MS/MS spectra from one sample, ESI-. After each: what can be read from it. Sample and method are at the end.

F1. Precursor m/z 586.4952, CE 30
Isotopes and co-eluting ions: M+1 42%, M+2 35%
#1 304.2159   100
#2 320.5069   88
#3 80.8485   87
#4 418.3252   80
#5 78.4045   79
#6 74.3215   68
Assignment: Best ion formula, uncertain: C35H69ClNO3-. Another ion of the same compound would help confirm this. Some main peaks are unassigned, so the spectrum may be mixed. RT = 6.0 min

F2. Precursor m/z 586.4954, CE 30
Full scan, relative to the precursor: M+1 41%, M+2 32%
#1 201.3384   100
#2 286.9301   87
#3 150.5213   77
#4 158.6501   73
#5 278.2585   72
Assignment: Best ion formula, uncertain: C35H69ClNO3-. Another ion of the same compound would help confirm this. Some main peaks are unassigned, so the spectrum may be mixed. RT = 6.0 min

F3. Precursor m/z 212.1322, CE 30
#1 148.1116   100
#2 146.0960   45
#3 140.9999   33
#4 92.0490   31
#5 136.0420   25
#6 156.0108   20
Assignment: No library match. No confident formula. The spectrum may be mixed. RT = 6.0 min

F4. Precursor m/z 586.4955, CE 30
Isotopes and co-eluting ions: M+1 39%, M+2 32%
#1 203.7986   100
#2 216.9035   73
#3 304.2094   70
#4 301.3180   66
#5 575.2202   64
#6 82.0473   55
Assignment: Best ion formula, uncertain: C35H69ClNO3-. Another ion of the same compound would help confirm this. Some main peaks are unassigned, so the spectrum may be mixed. RT = 6.0 min

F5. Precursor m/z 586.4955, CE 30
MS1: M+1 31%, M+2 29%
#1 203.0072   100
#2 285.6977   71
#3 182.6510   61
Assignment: Best ion formula, uncertain: C35H69ClNO3-. Another ion of the same compound would help confirm this. Some main peaks are unassigned, so the spectrum may be mixed. RT = 6.1 min

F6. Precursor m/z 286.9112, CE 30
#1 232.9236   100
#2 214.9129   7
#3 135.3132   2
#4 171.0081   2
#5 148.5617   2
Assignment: Likely inorganic or metal-containing ion. RT = 6.1 min

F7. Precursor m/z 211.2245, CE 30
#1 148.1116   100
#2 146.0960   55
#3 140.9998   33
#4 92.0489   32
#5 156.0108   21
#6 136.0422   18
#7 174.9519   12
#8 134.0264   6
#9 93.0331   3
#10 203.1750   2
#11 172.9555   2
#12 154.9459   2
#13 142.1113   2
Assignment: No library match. No confident formula. RT = 6.2 min

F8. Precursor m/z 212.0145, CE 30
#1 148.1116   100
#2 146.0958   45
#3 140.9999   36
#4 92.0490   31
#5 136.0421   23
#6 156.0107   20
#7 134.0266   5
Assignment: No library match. No confident formula. The spectrum may be mixed. RT = 6.3 min

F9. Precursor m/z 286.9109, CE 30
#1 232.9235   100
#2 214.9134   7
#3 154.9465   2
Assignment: Likely inorganic or metal-containing ion. A better scan would help confirm this. RT = 6.3 min

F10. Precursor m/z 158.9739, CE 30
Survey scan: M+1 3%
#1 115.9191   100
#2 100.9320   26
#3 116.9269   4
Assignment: Likely inorganic or metal-containing ion. RT = 6.3 min

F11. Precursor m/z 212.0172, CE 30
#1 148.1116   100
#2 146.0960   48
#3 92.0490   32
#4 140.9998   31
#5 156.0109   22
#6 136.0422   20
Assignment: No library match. No confident formula. The spectrum may be mixed. RT = 6.3 min

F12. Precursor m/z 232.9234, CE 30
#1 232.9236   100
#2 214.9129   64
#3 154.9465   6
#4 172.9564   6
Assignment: Likely inorganic or metal-containing ion. RT = 6.3 min

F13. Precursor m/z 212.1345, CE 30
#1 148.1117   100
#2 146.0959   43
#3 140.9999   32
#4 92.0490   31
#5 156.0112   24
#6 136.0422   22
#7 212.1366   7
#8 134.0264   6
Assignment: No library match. No confident formula. RT = 6.3 min

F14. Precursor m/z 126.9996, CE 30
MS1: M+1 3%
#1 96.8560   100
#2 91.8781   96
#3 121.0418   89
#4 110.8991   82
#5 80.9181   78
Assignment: Likely inorganic or metal-containing ion. RT = 6.4 min

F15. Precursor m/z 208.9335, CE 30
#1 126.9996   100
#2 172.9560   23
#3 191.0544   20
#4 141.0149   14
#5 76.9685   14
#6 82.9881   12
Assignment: Probably not a sample metabolite as such: magnesium adduct ion, MgC3H2O7Cl-. RT = 6.4 min

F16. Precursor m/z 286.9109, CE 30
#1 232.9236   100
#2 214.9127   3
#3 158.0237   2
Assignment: Likely inorganic or metal-containing ion. A better scan would help confirm this. RT = 6.5 min

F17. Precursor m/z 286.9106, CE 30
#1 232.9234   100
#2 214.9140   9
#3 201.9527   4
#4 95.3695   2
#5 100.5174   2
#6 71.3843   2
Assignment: Likely inorganic or metal-containing ion. A better scan would help confirm this. RT = 6.5 min

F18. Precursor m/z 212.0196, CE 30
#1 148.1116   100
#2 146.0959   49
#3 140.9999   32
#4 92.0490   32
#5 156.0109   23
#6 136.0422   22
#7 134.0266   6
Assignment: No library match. No confident formula. The spectrum may be mixed. RT = 6.6 min

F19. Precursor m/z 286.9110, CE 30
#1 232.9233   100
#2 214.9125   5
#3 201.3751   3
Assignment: Likely inorganic or metal-containing ion. A better scan would help confirm this. RT = 6.7 min

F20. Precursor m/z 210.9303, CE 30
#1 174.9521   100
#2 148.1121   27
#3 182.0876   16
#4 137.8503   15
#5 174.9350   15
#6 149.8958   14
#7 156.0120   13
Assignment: Likely inorganic or metal-containing ion. A better scan would help confirm this. RT = 6.7 min

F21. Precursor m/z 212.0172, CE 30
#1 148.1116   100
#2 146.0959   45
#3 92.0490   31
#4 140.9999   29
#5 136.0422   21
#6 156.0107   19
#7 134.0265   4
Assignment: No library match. No confident formula. The spectrum may be mixed. RT = 6.7 min

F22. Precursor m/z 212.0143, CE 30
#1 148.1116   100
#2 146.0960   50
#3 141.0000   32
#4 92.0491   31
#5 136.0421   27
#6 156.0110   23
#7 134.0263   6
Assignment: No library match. No confident formula. The spectrum may be mixed. RT = 6.7 min

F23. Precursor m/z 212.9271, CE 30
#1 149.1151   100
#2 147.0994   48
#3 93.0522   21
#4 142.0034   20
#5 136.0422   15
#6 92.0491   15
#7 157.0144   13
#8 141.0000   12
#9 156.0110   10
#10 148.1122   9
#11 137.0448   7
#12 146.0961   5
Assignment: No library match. No confident formula. The spectrum may be mixed. RT = 6.7 min

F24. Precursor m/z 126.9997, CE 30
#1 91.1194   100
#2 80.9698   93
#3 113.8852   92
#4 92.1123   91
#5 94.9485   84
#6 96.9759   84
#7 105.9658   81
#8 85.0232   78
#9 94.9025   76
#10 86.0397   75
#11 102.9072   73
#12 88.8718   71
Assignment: Likely inorganic or metal-containing ion. RT = 6.7 min

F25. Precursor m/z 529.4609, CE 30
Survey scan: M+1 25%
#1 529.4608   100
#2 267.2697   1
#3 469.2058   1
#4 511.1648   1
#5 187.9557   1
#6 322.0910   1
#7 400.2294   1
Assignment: Best ion formula, uncertain: C35H61O3-. A better scan would help confirm this. RT = 6.8 min

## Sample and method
Organism or sample type: Homo sapiens
Mass spectrometer: Thermo Q Exactive Plus Orbitrap
Sample metadata: method: CSH, negative mode; material: jejunum lumen supernatant; time: time point 2; factor: Time point 2
Study: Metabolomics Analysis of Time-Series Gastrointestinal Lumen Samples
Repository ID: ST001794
